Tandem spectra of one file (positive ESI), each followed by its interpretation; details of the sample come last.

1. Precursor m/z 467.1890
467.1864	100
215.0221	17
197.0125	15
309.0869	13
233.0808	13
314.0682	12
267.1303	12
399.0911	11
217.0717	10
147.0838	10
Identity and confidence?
Tentative composition C21H32NaO10+. A better scan would help confirm this. RT = 101 s

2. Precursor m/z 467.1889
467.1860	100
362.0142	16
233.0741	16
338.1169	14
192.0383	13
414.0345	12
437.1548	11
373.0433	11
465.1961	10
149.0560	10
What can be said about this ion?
Tentative composition C23H27N6O3S+. A better scan would help confirm this. RT = 102 s.
Peaks: 192.0383 C6H4N6O2+•; 233.0741 C12H13N2OS+; 467.1860 precursor

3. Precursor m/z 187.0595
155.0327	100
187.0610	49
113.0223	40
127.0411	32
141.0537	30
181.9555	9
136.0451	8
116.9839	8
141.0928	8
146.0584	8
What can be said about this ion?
The ion is C8H11O5+. A better scan would help confirm this. RT = 104 s

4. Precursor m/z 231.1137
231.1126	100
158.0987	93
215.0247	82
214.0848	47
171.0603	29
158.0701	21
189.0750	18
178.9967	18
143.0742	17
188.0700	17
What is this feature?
The ion is C13H15N2O2+. A better scan would help confirm this. Much of the strong signal is not assigned to this ion. RT = 105 s

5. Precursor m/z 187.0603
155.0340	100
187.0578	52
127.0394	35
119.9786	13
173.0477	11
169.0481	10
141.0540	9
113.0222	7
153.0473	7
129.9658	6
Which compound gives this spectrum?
Neutral losses: CH4O to 155.0340, C2H4O2 to 127.0394. Candidate ion formulas, none certain: C8H11O5+, score 0.87. The first would be C8H10O5 as [M+H]+. Under C8H11O5+: peaks explained: 155.0340 C7H7O4+, 141.0540 C7H9O3+, 127.0394 C6H7O3+. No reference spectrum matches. RT = 106 s

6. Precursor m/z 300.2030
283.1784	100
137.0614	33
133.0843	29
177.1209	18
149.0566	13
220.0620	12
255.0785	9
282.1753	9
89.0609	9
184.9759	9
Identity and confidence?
Tentative composition C12H30NO7+. A better scan would help confirm this. RT = 107 s

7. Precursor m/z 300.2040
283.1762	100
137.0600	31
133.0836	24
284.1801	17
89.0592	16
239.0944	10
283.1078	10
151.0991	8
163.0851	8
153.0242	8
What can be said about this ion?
Fragments with one fitting formula: 89.0592 C4H9O2+. No confident formula. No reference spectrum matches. RT = 108 s

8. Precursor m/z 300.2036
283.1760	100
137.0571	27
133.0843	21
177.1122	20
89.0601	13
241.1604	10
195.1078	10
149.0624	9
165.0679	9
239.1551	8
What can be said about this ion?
Neutral losses: NH3 to 283.1760. Fragments with one fitting formula: 89.0601 C4H9O2+. No confident formula. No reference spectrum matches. RT = 110 s

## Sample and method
Organism: Homo sapiens
Instrument: maXis
Material: feces
Data set: Danone fermentation study
